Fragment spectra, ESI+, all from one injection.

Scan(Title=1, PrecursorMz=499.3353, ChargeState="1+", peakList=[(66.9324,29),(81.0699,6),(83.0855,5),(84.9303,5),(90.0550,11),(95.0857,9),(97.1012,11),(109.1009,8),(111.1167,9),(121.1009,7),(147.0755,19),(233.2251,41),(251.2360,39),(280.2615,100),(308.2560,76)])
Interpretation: Low-mass fragments fit 147.0755 C5H11N2O3+, 121.1009 C9H13+, 111.1167 C8H15+, 109.1009 C8H13+, 97.1012 C7H13+, 95.0857 C7H11+, 90.0550 C3H8NO2+, 83.0855 C6H11+, 81.0699 C6H9+. No formula scored well. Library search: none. Retention time: 26.4 min.

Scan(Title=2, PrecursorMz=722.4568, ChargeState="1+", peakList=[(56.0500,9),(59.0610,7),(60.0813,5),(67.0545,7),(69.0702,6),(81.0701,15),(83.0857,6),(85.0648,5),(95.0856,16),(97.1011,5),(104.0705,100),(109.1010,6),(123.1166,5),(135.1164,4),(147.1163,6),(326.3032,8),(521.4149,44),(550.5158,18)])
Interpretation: Low-mass fragments fit 147.1163 C11H15+, 123.1166 C9H15+, 109.1010 C8H13+, 104.0705 C4H10NO2+, 95.0856 C7H11+, 85.0648 C5H9O+, 83.0857 C6H11+, 81.0701 C6H9+, 69.0702 C5H9+, 67.0545 C5H7+, 60.0813 C3H10N+, 59.0610 C2H7N2+, 56.0500 C3H6N+. No formula scored well. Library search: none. Retention time: 26.3 min.

Scan(Title=3, PrecursorMz=639.5255, peakList=[(70.0654,7,"C4H8N+"),(81.0701,5,"C6H9+"),(84.0809,100,"C5H10N+"),(115.0863,30,"C5H11N2O+"),(129.1017,99,"C6H13N2O+"),(130.0492,6,"C5H8NO3+"),(130.0857,19,"C6H12NO2+"),(145.0601,9,"C5H9N2O3+"),(147.1120,22,"C6H15N2O2+"),(308.2923,10),(334.3089,6,"C22H40NO+"),(351.2982,6),(361.3194,7,"C23H41N2O+"),(371.3246,12,"C21H43N2O3+"),(379.3299,14,"C23H43N2O2+"),(380.3142,6,"C23H42NO3+"),(397.3406,58,"C23H45N2O3+"),(415.3511,28,"C23H47N2O4+")])
Interpretation: Likely formula C37H70N2O6 ([M+H]+, ion C37H71N2O6+). This scan alone may not settle the call. Estimated probability 0.82. Retention time: 26.3 min.

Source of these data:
Sample origin: Erythrobacter aquimaris
Mass spectrometer: Q Exactive Plus
Preparation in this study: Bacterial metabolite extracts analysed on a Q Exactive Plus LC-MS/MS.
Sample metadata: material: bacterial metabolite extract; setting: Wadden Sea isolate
Data set: microbeMASST submission MPI Bremen
MassIVE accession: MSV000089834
